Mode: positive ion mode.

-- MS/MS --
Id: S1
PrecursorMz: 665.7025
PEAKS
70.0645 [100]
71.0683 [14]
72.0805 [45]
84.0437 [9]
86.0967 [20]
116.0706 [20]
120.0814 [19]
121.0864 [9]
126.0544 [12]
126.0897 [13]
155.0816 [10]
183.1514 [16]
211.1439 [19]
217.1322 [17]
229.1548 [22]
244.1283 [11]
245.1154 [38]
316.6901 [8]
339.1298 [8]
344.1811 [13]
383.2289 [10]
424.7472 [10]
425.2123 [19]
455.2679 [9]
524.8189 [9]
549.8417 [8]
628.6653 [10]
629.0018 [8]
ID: Low-mass fragments fit 155.0816 C7H11N2O2+, 120.0814 C8H10N+, 116.0706 C5H10NO2+, 86.0967 C5H12N+, 84.0437 C4H6NO+, 72.0805 C4H10N+, 70.0645 C4H8N+. Possible markers: 120.0814 (phenylalanine immonium), 86.0967 (leucine or isoleucine immonium), 70.0645 (proline immonium). Observed at 11.0 min.

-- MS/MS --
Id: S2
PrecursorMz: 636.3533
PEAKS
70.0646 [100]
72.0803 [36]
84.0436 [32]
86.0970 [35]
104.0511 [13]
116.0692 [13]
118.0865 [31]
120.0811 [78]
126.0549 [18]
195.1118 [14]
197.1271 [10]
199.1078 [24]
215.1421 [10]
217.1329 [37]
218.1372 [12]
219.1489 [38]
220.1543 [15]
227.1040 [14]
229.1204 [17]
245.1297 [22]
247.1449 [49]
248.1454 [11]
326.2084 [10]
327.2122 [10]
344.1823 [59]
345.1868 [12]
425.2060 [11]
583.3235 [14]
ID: Low-mass fragments fit 120.0811 C8H10N+, 118.0865 C5H12NO2+, 86.0970 C5H12N+, 72.0803 C4H10N+, 70.0646 C4H8N+. Possible markers: 120.0811 (phenylalanine immonium), 86.0970 (leucine or isoleucine immonium), 70.0646 (proline immonium). Observed at 11.0 min.

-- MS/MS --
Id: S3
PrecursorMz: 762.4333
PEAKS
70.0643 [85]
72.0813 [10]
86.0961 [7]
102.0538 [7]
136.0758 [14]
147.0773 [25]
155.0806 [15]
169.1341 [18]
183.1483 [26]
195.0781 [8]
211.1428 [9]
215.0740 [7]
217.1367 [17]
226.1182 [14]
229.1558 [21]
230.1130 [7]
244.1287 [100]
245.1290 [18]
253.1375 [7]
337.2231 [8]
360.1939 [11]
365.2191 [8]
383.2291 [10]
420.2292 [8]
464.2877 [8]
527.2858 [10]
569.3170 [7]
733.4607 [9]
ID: Low-mass fragments fit 169.1341 C9H17N2O+, 136.0758 C8H10NO+, 86.0961 C5H12N+, 72.0813 C4H10N+. Observed at 11.0 min.

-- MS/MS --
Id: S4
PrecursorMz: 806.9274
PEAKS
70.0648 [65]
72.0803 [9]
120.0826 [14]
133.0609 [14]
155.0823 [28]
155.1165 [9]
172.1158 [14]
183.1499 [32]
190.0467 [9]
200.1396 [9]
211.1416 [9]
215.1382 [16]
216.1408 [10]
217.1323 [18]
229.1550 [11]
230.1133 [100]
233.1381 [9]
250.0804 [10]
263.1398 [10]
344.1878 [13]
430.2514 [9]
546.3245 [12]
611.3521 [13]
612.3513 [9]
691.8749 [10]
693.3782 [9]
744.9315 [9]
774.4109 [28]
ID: Low-mass fragments fit 72.0803 C4H10N+, 70.0648 C4H8N+. Possible markers: 70.0648 (proline immonium). Observed at 11.0 min.

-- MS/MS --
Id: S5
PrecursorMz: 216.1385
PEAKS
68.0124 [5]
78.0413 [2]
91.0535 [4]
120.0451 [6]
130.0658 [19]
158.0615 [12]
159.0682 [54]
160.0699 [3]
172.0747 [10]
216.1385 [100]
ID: [M+H]+ of C14H17NO; best candidate, uncertain: Pseudane V, CCCCCc1cc(=O)c2ccccc2[nH]1. A better scan would help confirm this. Observed at 11.0 min.
Assigned peaks: 68.0124: C3H2NO+ (C11H16 lost); 91.0535: C7H7+ (C7H11NO lost); 120.0451: C7H6NO+ (C7H12 lost); 130.0658: C9H8N+ (C5H10O lost); 159.0682: C10H9NO+•; 216.1385: precursor
Ranked candidates for C14H17NO [M+H]+: Pseudane V, CCCCCc1cc(=O)c2ccccc2[nH]1: 51%; 2-isopentylquinoline-4-one, CC(C)CCc1cc(=O)c2ccccc2[nH]1: 9%; other: 40%

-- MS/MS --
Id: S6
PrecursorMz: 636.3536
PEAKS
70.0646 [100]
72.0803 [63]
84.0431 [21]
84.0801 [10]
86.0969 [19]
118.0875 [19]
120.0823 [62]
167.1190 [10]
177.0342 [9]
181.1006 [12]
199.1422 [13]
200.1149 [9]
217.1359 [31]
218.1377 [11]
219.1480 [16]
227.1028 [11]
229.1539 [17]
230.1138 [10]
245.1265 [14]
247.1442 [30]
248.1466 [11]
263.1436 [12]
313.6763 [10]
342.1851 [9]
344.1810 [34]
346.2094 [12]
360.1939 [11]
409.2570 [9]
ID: Low-mass fragments fit 86.0969 C5H12N+, 84.0801 C5H10N+, 72.0803 C4H10N+, 70.0646 C4H8N+. Possible markers: 86.0969 (leucine or isoleucine immonium), 70.0646 (proline immonium). Observed at 11.0 min.

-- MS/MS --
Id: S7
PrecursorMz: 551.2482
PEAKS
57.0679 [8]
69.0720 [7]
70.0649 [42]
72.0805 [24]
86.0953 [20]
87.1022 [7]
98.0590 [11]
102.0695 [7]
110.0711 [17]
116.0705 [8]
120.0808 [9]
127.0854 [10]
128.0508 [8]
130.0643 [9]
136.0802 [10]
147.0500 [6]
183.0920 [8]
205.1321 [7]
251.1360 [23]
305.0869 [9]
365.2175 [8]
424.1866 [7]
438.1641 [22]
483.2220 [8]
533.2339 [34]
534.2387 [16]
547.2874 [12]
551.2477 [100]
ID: Low-mass fragments fit 120.0808 C8H10N+, 116.0705 C5H10NO2+, 110.0711 C5H8N3+, 72.0805 C4H10N+, 70.0649 C4H8N+. Possible markers: 120.0808 (phenylalanine immonium), 110.0711 (histidine immonium), 70.0649 (proline immonium). Candidate ion formulas, none certain: C30H33F2N4O4+, score 0.27. Observed at 11.0 min.

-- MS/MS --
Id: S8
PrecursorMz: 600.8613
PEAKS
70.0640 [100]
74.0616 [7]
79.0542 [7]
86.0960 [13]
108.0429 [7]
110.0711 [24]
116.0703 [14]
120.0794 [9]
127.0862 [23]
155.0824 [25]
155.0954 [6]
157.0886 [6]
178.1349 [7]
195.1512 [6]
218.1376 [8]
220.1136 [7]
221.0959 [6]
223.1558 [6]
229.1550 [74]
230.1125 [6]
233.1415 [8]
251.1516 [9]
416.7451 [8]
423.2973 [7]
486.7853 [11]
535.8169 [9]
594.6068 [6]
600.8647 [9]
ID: Low-mass fragments fit 116.0703 C5H10NO2+, 110.0711 C5H8N3+, 86.0960 C5H12N+, 79.0542 C6H7+. Possible markers: 110.0711 (histidine immonium). Observed at 11.0 min.

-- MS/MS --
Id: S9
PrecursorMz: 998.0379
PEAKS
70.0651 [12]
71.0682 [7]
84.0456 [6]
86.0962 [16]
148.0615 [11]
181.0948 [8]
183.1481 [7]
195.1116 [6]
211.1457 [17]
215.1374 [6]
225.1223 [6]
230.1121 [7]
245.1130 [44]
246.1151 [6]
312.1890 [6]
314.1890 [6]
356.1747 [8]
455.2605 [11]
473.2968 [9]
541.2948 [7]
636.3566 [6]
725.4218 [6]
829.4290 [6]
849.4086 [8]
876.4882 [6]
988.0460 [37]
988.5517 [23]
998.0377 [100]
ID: Low-mass fragments fit 86.0962 C5H12N+, 70.0651 C4H8N+. Possible markers: 86.0962 (leucine or isoleucine immonium), 70.0651 (proline immonium). Observed at 11.0 min.

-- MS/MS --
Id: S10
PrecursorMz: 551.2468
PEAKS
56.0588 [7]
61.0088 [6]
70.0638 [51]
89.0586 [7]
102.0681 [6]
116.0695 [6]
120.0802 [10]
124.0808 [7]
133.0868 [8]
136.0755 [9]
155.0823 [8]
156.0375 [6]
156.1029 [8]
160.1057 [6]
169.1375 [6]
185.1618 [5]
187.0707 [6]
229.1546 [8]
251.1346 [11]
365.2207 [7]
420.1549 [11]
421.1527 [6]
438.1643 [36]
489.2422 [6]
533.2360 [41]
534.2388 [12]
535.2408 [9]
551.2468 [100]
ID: Mass differences fit H2O to 533.2360. Low-mass fragments fit 133.0868 C6H13O3+, 120.0802 C8H10N+. Possible markers: 133.0868 (polyethylene glycol unit), 120.0802 (phenylalanine immonium). Observed at 11.0 min.

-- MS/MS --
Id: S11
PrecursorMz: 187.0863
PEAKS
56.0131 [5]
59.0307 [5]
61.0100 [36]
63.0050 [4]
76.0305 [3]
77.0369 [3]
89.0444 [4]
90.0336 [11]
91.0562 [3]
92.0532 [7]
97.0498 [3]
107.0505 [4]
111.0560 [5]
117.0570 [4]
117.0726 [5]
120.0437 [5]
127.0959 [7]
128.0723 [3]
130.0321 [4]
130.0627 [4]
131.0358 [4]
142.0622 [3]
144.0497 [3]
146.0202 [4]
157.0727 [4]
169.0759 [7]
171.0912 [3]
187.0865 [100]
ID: Likely formula C11H10N2O ([M+H]+, ion C11H11N2O+). Observed at 11.0 min.

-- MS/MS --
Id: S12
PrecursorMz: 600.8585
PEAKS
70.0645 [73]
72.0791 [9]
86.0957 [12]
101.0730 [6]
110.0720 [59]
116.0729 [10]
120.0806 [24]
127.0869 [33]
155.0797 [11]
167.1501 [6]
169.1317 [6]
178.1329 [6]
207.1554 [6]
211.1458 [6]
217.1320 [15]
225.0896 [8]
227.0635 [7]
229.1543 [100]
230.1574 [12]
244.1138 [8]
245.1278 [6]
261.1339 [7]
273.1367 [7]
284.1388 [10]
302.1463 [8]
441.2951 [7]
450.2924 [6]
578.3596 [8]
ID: Low-mass fragments fit 127.0869 C6H11N2O+, 120.0806 C8H10N+, 86.0957 C5H12N+, 70.0645 C4H8N+. Possible markers: 120.0806 (phenylalanine immonium), 70.0645 (proline immonium). Observed at 11.0 min.

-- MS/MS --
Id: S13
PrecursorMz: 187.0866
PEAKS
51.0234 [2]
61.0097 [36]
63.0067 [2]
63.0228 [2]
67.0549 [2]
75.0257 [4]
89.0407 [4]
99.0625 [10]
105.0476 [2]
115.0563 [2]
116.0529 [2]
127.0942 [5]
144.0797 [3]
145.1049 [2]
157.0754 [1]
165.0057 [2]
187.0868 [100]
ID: Tentative composition C11H11N2O+. Observed at 11.0 min.

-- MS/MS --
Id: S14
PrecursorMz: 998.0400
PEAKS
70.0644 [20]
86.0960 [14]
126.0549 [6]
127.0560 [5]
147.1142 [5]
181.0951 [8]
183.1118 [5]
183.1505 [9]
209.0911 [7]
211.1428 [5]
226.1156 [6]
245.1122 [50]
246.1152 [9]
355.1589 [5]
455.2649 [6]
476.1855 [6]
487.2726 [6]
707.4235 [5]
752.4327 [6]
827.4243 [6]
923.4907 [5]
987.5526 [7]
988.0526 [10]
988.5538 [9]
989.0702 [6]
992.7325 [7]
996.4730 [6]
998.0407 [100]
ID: Low-mass fragments fit 86.0960 C5H12N+, 70.0644 C4H8N+. Possible markers: 86.0960 (leucine or isoleucine immonium), 70.0644 (proline immonium). Observed at 11.0 min.

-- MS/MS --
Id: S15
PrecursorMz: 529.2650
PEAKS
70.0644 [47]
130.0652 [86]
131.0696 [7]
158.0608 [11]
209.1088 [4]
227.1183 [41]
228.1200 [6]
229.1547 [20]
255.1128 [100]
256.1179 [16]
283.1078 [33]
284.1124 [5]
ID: Tentative composition C27H37N4O7+. Another ion of the same compound would help confirm this. Observed at 11.0 min.
Assigned peaks: 70.0644: C4H8N+; 130.0652: C9H8N+; 158.0608: C10H8NO+; 227.1183: C14H15N2O+; 229.1547: C11H21N2O3+; 255.1128: C15H15N2O2+; 283.1078: C16H15N2O3+

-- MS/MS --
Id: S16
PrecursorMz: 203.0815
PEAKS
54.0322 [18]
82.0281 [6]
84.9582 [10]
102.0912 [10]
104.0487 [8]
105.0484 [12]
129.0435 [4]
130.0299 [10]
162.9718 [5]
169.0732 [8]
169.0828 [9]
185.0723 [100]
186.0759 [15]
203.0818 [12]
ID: Likely formula C11H10N2O2 ([M+H]+, ion C11H11N2O2+). Observed at 11.0 min.

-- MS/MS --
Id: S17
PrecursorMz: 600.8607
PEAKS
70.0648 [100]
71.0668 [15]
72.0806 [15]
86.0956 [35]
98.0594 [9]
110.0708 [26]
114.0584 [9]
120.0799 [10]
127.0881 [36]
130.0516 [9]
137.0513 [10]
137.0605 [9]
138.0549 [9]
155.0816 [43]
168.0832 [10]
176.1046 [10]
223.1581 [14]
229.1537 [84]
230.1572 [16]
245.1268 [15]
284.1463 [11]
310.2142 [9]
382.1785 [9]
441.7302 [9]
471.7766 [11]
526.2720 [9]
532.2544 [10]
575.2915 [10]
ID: Low-mass fragments fit 155.0816 C7H11N2O2+, 137.0605 C8H9O2+, 110.0708 C5H8N3+, 72.0806 C4H10N+, 70.0648 C4H8N+. Possible markers: 110.0708 (histidine immonium), 70.0648 (proline immonium). Observed at 11.0 min.

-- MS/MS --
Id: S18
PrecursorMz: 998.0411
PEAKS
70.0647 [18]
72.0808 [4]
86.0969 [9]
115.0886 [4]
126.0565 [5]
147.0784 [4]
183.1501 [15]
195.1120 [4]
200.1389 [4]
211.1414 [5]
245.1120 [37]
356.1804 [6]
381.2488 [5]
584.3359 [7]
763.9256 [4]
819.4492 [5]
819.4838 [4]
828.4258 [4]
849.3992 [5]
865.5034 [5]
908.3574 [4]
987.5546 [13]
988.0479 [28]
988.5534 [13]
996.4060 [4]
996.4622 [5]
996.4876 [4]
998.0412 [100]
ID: Low-mass fragments fit 86.0969 C5H12N+, 72.0808 C4H10N+, 70.0647 C4H8N+. Possible markers: 86.0969 (leucine or isoleucine immonium), 70.0647 (proline immonium). Observed at 11.0 min.

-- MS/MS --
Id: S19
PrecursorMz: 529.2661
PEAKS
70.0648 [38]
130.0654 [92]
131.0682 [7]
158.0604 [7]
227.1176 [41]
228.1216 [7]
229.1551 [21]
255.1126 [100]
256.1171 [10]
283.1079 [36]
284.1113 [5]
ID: Tentative composition C27H37N4O7+. Another ion of the same compound would help confirm this. Observed at 11.1 min.
Assigned peaks: 70.0648: C4H8N+; 130.0654: C9H8N+; 158.0604: C10H8NO+; 227.1176: C14H15N2O+; 229.1551: C11H21N2O3+; 255.1126: C15H15N2O2+; 283.1079: C16H15N2O3+

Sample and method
Organism or sample type: Pseudomonas aeruginosa
Instrument: timsTOF Pro
Sample metadata: material: bacterial cell pellet; extract: methanol; medium: LB medium; time: grown to OD600 about 2; strain: isolate CH2860; method: reversed-phase C18 LC-MS, ESI positive, timsTOF Pro
Dataset: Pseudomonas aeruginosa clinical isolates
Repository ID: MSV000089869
